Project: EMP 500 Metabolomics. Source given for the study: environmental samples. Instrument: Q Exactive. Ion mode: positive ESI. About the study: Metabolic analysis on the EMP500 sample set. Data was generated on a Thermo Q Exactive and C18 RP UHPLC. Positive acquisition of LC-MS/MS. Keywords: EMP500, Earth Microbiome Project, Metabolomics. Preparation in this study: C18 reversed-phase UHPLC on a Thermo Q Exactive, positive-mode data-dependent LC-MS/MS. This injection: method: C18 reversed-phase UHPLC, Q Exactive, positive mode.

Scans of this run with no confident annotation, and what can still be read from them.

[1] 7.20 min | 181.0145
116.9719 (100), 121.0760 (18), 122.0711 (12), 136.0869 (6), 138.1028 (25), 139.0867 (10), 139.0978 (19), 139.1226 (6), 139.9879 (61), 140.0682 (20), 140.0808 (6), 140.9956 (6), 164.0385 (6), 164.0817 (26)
Likely nickel adduct ion: NiC6H9N3+.

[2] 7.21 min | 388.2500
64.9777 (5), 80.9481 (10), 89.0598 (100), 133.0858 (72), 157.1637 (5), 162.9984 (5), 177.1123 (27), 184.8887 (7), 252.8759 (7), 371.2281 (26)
Low-mass fragments fit 89.0598 C4H9O2+. Tentative formulas, best first: C20H38NO4S+ (54% of fragment height). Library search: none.

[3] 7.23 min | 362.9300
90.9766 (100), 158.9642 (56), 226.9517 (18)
Likely salt cluster ion: C2H9O10SNa6+.

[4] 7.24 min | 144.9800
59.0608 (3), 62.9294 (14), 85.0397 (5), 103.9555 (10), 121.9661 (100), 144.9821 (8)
Likely inorganic or metal-containing ion. This scan alone may not settle the call.

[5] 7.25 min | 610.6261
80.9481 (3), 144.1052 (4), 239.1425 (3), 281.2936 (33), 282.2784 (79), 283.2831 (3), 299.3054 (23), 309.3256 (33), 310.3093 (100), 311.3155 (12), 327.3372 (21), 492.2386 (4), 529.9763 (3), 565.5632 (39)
Best ion formula, uncertain: C38H80N3O2+. This ion alone may not settle the call.
Peaks: 281.2936 C18H37N2+; 282.2784 C18H36NO+; 299.3054 C18H39N2O+; 309.3256 C20H41N2+; 310.3093 C20H40NO+; 327.3372 C20H43N2O+

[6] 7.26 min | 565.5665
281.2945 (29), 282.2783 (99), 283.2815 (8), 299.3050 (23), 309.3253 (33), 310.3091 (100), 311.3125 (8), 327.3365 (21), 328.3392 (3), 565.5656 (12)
[M+H]+ of C36H72N2O2; probably N-[2-(hexadecanoylamino)ethyl]octadecanamide, CCCCCCCCCCCCCCCCCC(=O)NCCNC(=O)CCCCCCCCCCCCCCC or a near isomer. Likely class: Fatty Acyls.
Peaks: 281.2945 C18H37N2+; 282.2783 C18H36NO+; 299.3050 C18H39N2O+; 309.3253 C20H41N2+; 310.3091 C20H40NO+; 327.3365 C20H43N2O+; 565.5656 precursor
Chance of each structure for C36H72N2O2 [M+H]+: 0.73 N-[2-(hexadecanoylamino)ethyl]octadecanamide, CCCCCCCCCCCCCCCCCC(=O)NCCNC(=O)CCCCCCCCCCCCCCC; 0.27 none of these

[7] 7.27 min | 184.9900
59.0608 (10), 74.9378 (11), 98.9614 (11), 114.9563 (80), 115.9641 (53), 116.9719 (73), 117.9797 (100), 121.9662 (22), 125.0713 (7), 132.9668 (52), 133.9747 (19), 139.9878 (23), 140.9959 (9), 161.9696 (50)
Likely inorganic or metal-containing ion.

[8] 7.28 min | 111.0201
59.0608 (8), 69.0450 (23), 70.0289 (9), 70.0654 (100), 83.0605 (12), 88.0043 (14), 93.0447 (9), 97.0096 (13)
No formula scored well. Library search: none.

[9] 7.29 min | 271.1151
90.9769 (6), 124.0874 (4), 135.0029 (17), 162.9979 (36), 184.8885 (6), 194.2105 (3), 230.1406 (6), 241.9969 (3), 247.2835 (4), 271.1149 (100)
Likely inorganic or metal-containing ion. This scan alone may not settle the call.

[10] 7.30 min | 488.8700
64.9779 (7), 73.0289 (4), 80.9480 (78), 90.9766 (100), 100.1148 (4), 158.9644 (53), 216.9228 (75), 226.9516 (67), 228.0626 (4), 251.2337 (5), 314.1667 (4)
Likely inorganic or metal-containing ion.

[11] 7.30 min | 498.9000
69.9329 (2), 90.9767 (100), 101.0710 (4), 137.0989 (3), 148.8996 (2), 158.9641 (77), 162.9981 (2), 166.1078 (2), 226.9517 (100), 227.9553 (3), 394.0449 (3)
Likely salt cluster ion: C7H3O10F6Na6+.

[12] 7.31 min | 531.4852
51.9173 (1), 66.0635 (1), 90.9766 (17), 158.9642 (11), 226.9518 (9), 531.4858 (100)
The ion is C32H64N2NaO2+. This ion alone may not settle the call.

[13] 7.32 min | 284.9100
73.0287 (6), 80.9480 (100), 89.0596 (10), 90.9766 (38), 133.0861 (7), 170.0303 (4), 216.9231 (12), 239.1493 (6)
Likely inorganic or metal-containing ion.

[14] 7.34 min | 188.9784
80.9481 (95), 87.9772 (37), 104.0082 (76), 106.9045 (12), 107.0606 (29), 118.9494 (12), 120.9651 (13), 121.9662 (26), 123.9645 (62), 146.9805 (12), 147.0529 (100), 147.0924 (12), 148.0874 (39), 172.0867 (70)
No formula scored well. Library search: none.

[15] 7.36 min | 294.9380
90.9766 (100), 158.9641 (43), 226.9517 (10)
Likely inorganic or metal-containing ion.

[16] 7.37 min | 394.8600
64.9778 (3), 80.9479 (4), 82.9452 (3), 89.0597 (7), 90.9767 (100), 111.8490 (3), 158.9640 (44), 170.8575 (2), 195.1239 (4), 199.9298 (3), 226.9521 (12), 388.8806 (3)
Likely inorganic or metal-containing ion.

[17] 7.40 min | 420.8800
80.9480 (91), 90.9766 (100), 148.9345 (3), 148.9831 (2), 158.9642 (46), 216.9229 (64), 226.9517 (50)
Likely inorganic or metal-containing ion.

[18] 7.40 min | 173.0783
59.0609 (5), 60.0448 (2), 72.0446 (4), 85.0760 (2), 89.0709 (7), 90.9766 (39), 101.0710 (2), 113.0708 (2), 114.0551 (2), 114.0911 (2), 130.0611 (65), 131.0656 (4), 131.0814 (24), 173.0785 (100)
Low-mass fragments fit 131.0814 C5H11N2O2+. No formula scored well. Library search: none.

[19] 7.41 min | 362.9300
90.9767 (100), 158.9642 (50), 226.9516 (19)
Likely salt cluster ion: C2H9O10SNa6+.

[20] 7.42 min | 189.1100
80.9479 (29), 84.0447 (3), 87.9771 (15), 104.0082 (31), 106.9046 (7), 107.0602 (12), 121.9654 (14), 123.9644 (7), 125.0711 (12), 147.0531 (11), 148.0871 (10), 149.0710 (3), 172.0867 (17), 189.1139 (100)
Low-mass fragments fit 107.0602 C6H7N2+. No formula scored well. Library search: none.

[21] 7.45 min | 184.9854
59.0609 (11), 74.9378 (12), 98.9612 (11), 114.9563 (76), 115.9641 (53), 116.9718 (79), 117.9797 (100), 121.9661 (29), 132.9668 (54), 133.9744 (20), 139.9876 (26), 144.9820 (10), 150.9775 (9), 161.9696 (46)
Likely inorganic or metal-containing ion.

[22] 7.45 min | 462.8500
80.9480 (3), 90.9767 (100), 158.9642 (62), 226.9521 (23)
Likely salt cluster ion: C4H8O10Cl2Na6K+.

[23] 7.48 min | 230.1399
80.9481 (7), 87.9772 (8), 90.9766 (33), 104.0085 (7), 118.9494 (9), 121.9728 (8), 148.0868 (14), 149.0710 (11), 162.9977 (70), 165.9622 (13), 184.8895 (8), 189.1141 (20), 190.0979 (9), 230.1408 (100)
Best ion formula, uncertain: C12H16N5+. This scan alone may not settle the call.

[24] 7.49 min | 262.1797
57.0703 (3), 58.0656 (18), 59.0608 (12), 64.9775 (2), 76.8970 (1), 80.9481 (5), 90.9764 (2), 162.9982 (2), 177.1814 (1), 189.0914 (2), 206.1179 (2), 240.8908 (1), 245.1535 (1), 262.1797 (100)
The ion is C16H24NO2+. This scan alone may not settle the call.
Peaks: 57.0703 C4H9+; 58.0656 C3H8N+; 189.0914 C12H13O2+ (C4H11N lost); 206.1179 C12H16NO2+ (C4H8 lost); 245.1535 C16H21O2+ (NH3 lost); 262.1797 precursor

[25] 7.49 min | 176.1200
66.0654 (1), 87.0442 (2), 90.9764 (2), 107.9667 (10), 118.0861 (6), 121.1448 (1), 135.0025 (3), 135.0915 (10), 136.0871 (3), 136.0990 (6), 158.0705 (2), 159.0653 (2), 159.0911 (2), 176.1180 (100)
Low-mass fragments fit 135.0915 C8H11N2+. No formula scored well. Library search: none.

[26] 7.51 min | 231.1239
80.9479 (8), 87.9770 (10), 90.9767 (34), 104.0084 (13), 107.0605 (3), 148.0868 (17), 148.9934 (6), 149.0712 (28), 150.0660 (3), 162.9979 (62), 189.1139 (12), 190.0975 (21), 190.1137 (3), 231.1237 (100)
The ion is C12H15N4O+. This scan alone may not settle the call.

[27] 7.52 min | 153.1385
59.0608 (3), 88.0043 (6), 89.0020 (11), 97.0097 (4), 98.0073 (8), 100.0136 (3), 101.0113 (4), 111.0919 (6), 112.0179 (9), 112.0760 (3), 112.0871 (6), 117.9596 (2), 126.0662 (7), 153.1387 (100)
Best ion formula, uncertain: C9H17N2+. This scan alone may not settle the call.

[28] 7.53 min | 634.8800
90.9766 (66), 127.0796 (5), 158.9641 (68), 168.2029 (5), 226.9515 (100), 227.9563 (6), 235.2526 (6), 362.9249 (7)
Likely inorganic or metal-containing ion.

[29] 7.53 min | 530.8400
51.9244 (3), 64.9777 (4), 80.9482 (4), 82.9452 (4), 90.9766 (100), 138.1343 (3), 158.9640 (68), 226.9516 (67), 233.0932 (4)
Likely salt cluster ion: C5H9O12Cl2Na7K+.
